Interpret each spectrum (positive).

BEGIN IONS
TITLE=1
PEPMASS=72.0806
72.081 100 C4H10N+ precursor
57.057 13
55.054 98 C4H7+
END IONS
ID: Ion formula C4H10N+; adduct and structure open. May be an in-source fragment. tR 28 s. Collision energy 50.

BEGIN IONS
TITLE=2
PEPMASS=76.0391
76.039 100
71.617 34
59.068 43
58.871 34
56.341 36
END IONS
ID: Best ion formula, uncertain: C2H6NO2+. This scan alone may not settle the call. Some main peaks are unassigned, so the spectrum may be mixed. tR 28 s. Collision energy 50.

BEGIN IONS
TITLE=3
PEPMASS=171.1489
83.086 43 C6H11+
72.044 72 C3H6NO+
46.065 100 C2H8N+
END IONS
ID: Ion C9H19N2O+, likely [M+H]+ of C9H18N2O; structure open. tR 28 s. Collision energy 50.
Structure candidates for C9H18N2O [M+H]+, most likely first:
- 3-Cyclohexyl-1,1-dimethylurea, CN(C)C(=O)NC1CCCCC1 (0.10)
- none of these (0.90)

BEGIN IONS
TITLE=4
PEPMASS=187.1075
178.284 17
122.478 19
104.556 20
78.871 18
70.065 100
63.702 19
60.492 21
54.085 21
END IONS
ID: Ion C8H15N2O3+, likely [M+H]+ of C8H14N2O3; structure open. Some main peaks are unassigned, so the spectrum may be mixed. tR 28 s. Collision energy 50.

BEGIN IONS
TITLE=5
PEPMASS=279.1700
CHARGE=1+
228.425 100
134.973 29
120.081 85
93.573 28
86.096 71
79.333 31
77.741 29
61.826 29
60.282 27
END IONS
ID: Ion C15H23N2O3+, likely [M+H]+ of C15H22N2O3; structure open. Some main peaks are unassigned, so the spectrum may be mixed. tR 28 s. Collision energy 50.

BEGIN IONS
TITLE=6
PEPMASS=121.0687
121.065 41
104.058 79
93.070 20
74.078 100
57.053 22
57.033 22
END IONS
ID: Ion formula C4H10NO3+; adduct and structure open. What was isolated is the M+1 isotope of that ion. The spectrum may be mixed. tR 28 s. Collision energy 50.

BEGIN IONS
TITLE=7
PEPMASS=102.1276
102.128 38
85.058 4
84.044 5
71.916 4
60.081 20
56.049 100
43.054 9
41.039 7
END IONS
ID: Ion C6H16N+, likely [M+H]+ of C6H15N; structure open. The spectrum may be mixed. tR 29 s. Collision energy 50.

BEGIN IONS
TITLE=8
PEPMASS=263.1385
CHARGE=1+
237.582 4
228.411 17
214.987 4
174.252 5
173.321 5
131.310 5
117.589 4
80.754 4
76.869 4
75.243 4
70.065 100 C4H8N+
END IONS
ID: Ion C14H19N2O3+, likely [M+H]+ of C14H18N2O3; structure open. This scan alone may not settle the call. tR 29 s. Collision energy 50.
Structure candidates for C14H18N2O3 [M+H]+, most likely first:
- Prolylyphenylalanine, O=C(O)C(Cc1ccccc1)NC(=O)C1CCCN1 (0.29)
- none of these (0.71)

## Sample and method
Organism or sample type: Escherichia coli
MS platform: Thermo Orbitrap Exploris 240
This injection: time: 2 h; material: culture supernatant; strain: clinical isolate; dose: 4x MIC
Project: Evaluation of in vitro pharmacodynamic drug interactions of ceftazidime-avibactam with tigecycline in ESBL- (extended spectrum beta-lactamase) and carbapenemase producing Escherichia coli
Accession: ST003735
